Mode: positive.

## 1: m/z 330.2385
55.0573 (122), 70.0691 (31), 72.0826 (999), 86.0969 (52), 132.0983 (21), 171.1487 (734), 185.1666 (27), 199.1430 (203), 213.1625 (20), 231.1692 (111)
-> Best ion formula, uncertain: C16H32N3O4+. This ion alone may not settle the call. Much of the strong signal is not assigned to this ion. Elutes at 9.1 min.

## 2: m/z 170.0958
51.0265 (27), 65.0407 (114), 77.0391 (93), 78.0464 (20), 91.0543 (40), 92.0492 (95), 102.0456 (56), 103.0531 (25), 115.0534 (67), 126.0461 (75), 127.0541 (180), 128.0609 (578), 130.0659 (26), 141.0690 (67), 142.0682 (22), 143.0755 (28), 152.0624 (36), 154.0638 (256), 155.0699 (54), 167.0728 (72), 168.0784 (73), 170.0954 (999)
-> Mass differences fit C6H6 to 92.0492. Small ions: 127.0541 C10H7+, 92.0492 C6H6N+, 91.0543 C7H7+, 77.0391 C6H5+. Formula: undetermined. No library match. Elutes at 9.1 min.

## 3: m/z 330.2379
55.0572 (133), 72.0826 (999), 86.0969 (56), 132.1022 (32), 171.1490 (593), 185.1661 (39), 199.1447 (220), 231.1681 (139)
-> Best ion formula, uncertain: C16H32N3O4+. This ion alone may not settle the call. Much of the strong signal is not assigned to this ion. Elutes at 9.1 min.

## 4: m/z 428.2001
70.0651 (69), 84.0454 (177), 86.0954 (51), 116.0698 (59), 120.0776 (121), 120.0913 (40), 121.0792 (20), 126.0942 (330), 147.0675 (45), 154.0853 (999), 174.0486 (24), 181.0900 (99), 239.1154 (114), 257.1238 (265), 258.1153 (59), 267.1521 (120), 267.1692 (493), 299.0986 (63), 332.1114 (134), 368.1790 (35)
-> Small ions: 116.0698 C5H10NO2+, 84.0454 C4H6NO+, 70.0651 C4H8N+. Often a marker: 84.0454 (glutamate or glutamine fragment); isomers are possible. Formula: undetermined. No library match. Elutes at 9.1 min.

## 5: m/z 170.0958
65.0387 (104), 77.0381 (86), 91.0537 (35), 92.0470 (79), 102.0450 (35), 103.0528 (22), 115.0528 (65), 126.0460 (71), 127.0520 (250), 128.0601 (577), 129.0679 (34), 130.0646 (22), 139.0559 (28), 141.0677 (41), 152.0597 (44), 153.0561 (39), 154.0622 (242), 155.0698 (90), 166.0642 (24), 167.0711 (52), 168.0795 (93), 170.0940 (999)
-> Small ions: 91.0537 C7H7+, 77.0381 C6H5+, 65.0387 C5H5+. Formula: undetermined. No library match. Elutes at 9.2 min.

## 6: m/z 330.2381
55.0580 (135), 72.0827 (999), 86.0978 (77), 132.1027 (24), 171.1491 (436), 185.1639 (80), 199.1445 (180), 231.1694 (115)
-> Ion formula C16H32N3O4+; adduct and structure open. This scan alone may not settle the call. Much of the strong signal is not assigned to this ion. Elutes at 9.2 min.

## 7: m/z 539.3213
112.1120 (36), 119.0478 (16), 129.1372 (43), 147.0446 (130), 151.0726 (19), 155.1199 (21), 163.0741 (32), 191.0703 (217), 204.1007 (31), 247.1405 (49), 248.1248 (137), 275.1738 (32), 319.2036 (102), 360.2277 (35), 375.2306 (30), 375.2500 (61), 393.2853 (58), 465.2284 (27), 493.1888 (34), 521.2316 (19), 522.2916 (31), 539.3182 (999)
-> Small ions: 112.1120 C7H14N+. Formula candidates: C30H43N4O5+ 0.35. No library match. Elutes at 9.2 min.

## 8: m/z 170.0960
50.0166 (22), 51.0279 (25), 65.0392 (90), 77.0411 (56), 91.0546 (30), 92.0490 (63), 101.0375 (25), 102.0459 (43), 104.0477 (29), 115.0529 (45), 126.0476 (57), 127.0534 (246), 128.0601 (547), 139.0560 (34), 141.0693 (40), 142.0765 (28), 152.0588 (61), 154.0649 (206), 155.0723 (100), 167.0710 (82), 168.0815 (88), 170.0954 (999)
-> Ion formula C12H12N+; adduct and structure open. Elutes at 9.2 min.

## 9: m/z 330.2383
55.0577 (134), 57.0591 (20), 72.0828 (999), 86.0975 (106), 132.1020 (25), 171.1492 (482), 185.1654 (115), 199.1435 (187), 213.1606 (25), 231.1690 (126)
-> Ion formula C16H32N3O4+; adduct and structure open. Much of the strong signal is not assigned to this ion. Elutes at 9.2 min.

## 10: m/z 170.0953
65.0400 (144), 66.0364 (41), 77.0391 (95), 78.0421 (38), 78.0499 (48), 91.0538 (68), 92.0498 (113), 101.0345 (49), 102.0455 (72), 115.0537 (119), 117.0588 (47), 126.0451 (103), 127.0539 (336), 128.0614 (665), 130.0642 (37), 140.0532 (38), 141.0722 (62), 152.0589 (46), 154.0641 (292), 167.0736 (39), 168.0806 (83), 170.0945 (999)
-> Mass differences fit C6H6 to 92.0498. Small ions: 127.0539 C10H7+, 92.0498 C6H6N+, 91.0538 C7H7+, 77.0391 C6H5+. Formula: undetermined. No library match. Elutes at 9.2 min.

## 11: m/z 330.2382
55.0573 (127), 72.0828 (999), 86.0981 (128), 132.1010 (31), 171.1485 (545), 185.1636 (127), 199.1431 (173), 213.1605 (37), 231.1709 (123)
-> Best ion formula, uncertain: C16H32N3O4+. This ion alone may not settle the call. Much of the strong signal is not assigned to this ion. Elutes at 9.2 min.

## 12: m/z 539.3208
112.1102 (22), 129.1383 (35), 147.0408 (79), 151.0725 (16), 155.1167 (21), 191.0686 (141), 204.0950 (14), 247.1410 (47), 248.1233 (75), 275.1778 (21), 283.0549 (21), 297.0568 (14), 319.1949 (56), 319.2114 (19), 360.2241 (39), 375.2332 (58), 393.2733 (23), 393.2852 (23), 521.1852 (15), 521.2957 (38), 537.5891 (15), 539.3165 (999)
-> Small ions: 129.1383 C7H17N2+. Formula: undetermined. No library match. Elutes at 9.2 min.

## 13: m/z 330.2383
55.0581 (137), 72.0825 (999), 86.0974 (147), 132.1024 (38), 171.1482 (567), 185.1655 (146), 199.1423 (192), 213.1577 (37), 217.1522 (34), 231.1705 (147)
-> Best ion formula, uncertain: C16H32N3O4+. This ion alone may not settle the call. Elutes at 9.2 min.

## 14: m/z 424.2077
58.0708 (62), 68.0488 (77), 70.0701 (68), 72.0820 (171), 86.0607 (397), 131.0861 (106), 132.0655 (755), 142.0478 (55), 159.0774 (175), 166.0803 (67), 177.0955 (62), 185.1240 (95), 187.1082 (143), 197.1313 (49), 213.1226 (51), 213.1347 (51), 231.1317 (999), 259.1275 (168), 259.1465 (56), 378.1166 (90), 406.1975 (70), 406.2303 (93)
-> Likely formula C20H29N3O7 ([M+H]+, ion C20H30N3O7+). Class: Carboxylic acids and derivatives. Elutes at 9.2 min.
Assigned peaks: 68.0488 = C4H6N+; 72.0820 = C4H10N+; 86.0607 = C4H8NO+; 131.0861 = C10H11+; 132.0655 = C5H10NO3+; 159.0774 = C6H11N2O3+; 187.1082 = C8H15N2O3+; 213.1226 = C10H17N2O3+; 259.1275 = C11H19N2O5+; 406.1975 = C20H28N3O6+

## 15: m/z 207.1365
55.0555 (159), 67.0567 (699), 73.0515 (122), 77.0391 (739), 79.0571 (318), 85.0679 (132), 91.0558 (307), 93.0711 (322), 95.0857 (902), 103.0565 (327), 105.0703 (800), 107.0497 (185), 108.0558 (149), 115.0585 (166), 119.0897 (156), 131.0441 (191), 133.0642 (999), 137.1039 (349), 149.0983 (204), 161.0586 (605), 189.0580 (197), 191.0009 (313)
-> Ion formula C13H19O2+; adduct and structure open. Elutes at 9.3 min.

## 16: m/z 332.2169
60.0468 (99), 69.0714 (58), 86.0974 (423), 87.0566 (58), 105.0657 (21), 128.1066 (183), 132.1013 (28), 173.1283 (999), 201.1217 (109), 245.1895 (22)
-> [M+H]+ of C15H29N3O5; a weak lead is Ser-Ile-Leu, CCC(C)C(NC(=O)C(N)CO)C(=O)NC(CC(C)C)C(=O)O or something close to it. Class: Carboxylic acids and derivatives. Elutes at 9.3 min.
Assigned peaks: 86.0974 = C5H12N+; 128.1066 = C7H14NO+; 173.1283 = C8H17N2O2+
Candidates for C15H29N3O5 [M+H]+, with the chance of each: Ser-Ile-Ile, CCC(C)C(NC(=O)C(NC(=O)C(N)CO)C(C)CC)C(=O)O, p=0.16; Ser-Ile-Leu, CCC(C)C(NC(=O)C(N)CO)C(=O)NC(CC(C)C)C(=O)O, p=0.10; Ser-Leu-Leu, CC(C)CC(NC(=O)C(CC(C)C)NC(=O)C(N)CO)C(=O)O, p=0.04; Ser-Leu-Ile, CCC(C)C(NC(=O)C(CC(C)C)NC(=O)C(N)CO)C(=O)O, p=0.04; something else, p=0.66

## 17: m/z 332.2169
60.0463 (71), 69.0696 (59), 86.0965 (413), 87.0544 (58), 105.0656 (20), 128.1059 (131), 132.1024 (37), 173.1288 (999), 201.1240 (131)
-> [M+H]+ of C15H29N3O5; a weak lead is Ser-Ile-Leu, CCC(C)C(NC(=O)C(N)CO)C(=O)NC(CC(C)C)C(=O)O or something close to it. Elutes at 9.3 min.
Assigned peaks: 69.0696 = C5H9+; 86.0965 = C5H12N+; 87.0544 = C3H7N2O+; 173.1288 = C8H17N2O2+; 201.1240 = C9H17N2O3+
Candidates for C15H29N3O5 [M+H]+, with the chance of each: Ser-Ile-Ile, CCC(C)C(NC(=O)C(NC(=O)C(N)CO)C(C)CC)C(=O)O, p=0.16; Ser-Ile-Leu, CCC(C)C(NC(=O)C(N)CO)C(=O)NC(CC(C)C)C(=O)O, p=0.10; Ser-Leu-Leu, CC(C)CC(NC(=O)C(CC(C)C)NC(=O)C(N)CO)C(=O)O, p=0.04; Ser-Leu-Ile, CCC(C)C(NC(=O)C(CC(C)C)NC(=O)C(N)CO)C(=O)O, p=0.04; something else, p=0.66

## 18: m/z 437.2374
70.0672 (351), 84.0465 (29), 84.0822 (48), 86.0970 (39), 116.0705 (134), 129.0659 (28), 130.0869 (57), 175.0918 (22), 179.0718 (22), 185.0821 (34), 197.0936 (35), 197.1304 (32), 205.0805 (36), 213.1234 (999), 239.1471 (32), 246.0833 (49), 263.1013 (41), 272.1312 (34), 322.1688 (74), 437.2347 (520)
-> Small ions: 130.0869 C6H12NO2+, 116.0705 C5H10NO2+. Formula: undetermined. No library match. Elutes at 9.3 min.

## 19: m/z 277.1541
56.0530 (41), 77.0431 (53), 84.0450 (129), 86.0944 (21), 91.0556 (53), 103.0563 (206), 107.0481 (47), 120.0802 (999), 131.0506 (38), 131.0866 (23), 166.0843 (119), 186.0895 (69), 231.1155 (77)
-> Likely formula C15H20N2O3 ([M+H]+, ion C15H21N2O3+). This scan alone may not settle the call. Elutes at 9.3 min.
Assigned peaks: 84.0450 = C4H6NO+; 120.0802 = C8H10N+

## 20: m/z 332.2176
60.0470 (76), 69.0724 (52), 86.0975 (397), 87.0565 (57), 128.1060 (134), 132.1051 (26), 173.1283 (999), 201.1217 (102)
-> [M+H]+ of C15H29N3O5; a weak lead is Ser-Ile-Leu, CCC(C)C(NC(=O)C(N)CO)C(=O)NC(CC(C)C)C(=O)O or something close to it. Elutes at 9.3 min.
Assigned peaks: 86.0975 = C5H12N+; 87.0565 = C3H7N2O+; 173.1283 = C8H17N2O2+
Candidates for C15H29N3O5 [M+H]+, with the chance of each: Ser-Ile-Ile, CCC(C)C(NC(=O)C(NC(=O)C(N)CO)C(C)CC)C(=O)O, p=0.16; Ser-Ile-Leu, CCC(C)C(NC(=O)C(N)CO)C(=O)NC(CC(C)C)C(=O)O, p=0.10; Ser-Leu-Leu, CC(C)CC(NC(=O)C(CC(C)C)NC(=O)C(N)CO)C(=O)O, p=0.04; Ser-Leu-Ile, CCC(C)C(NC(=O)C(CC(C)C)NC(=O)C(N)CO)C(=O)O, p=0.04; something else, p=0.66

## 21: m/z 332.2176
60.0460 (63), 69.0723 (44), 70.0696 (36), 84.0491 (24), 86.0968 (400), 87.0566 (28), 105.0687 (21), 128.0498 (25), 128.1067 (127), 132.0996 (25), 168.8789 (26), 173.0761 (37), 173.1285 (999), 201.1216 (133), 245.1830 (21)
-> Best ion formula, uncertain: C15H30N3O5+. The call may need more than this one scan. Elutes at 9.3 min.
Assigned peaks: 86.0968 = C5H12N+; 128.1067 = C7H14NO+; 173.1285 = C8H17N2O2+

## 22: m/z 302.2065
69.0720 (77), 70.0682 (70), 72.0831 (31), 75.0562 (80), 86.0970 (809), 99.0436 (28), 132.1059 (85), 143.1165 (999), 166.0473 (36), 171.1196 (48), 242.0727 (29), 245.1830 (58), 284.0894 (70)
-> Best ion formula, uncertain: C14H28N3O4+. This scan alone may not settle the call. Elutes at 9.3 min.

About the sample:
Source given for the study: vinegar
MS platform: Agilent 5977B,  TripleTOF5600
Material: commercial vinegar
Data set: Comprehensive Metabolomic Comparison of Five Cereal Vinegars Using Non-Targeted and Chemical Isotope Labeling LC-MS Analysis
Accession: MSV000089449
